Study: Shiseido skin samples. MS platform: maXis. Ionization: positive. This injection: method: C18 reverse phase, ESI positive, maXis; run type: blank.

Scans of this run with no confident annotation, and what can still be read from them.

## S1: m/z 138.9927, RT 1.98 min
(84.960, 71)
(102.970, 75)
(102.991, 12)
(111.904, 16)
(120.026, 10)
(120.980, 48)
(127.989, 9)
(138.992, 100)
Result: Likely calcium adduct ion: CaCH7O5+.

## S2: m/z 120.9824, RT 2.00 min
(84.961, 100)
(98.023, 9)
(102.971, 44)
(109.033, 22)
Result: Likely inorganic or metal-containing ion. This scan alone may not settle the call.

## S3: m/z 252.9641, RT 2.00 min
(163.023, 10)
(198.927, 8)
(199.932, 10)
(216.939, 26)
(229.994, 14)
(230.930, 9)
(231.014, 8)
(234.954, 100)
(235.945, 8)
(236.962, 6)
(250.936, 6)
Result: Likely inorganic or metal-containing ion.

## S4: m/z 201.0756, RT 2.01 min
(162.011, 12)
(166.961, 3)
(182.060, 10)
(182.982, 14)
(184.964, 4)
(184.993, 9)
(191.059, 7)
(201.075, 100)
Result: Likely inorganic or metal-containing ion. This scan alone may not settle the call.

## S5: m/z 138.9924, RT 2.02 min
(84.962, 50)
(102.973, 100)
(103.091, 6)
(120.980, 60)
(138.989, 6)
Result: Likely calcium adduct ion: CaCH7O5+.

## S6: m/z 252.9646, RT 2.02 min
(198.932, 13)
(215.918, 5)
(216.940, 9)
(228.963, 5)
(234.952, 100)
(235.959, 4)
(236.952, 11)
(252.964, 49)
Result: Likely inorganic or metal-containing ion.

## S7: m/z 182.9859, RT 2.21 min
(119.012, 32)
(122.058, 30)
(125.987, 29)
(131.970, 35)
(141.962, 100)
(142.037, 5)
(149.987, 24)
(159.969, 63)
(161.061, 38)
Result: Likely inorganic or metal-containing ion. This scan alone may not settle the call.

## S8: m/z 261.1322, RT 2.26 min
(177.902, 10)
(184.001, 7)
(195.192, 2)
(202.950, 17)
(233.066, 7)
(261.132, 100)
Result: Tentative composition C10H22NaO6+. Another ion of the same compound would help confirm this.

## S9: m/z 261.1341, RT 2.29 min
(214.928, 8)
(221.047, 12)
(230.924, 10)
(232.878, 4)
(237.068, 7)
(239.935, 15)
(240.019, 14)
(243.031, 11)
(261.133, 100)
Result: Tentative composition C10H22NaO6+. Another ion of the same compound would help confirm this.

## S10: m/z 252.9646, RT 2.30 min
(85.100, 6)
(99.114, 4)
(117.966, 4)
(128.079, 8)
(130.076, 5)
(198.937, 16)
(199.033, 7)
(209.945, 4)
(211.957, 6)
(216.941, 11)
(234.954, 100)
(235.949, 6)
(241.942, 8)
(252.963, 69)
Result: Likely inorganic or metal-containing ion. This scan alone may not settle the call.

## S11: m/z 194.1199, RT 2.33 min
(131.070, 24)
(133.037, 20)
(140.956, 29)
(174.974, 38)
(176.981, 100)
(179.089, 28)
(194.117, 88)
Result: Likely inorganic or metal-containing ion. This scan alone may not settle the call.

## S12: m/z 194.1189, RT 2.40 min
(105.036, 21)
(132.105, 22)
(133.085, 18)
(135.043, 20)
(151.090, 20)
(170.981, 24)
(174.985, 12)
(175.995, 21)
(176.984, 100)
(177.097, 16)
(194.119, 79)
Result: Likely inorganic or metal-containing ion. This scan alone may not settle the call.

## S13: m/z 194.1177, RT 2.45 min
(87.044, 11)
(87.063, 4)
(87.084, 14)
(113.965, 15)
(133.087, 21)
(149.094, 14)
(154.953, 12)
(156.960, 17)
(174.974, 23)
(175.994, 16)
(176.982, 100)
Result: Likely inorganic or metal-containing ion. This scan alone may not settle the call.

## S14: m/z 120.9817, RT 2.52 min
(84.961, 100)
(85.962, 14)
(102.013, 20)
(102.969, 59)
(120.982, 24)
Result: Likely inorganic or metal-containing ion. This scan alone may not settle the call.

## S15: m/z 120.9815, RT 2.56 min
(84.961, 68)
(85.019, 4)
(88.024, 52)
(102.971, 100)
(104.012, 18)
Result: Likely inorganic or metal-containing ion. This scan alone may not settle the call.

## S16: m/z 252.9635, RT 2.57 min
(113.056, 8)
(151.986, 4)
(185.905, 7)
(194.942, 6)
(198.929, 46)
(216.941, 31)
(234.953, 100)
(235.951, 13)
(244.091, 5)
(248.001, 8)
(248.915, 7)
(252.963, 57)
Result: Likely inorganic or metal-containing ion.

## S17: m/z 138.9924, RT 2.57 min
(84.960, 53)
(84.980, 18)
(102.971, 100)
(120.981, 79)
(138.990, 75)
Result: Likely calcium adduct ion: CaCH7O5+.

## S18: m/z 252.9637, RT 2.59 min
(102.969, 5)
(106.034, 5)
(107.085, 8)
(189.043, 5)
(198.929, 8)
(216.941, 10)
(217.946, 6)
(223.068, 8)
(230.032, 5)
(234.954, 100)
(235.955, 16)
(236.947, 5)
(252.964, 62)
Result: Likely inorganic or metal-containing ion.

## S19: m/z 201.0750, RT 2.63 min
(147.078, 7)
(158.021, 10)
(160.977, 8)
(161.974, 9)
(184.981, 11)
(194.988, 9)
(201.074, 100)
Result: Tentative composition C9H13O5+. Another ion of the same compound would help confirm this.
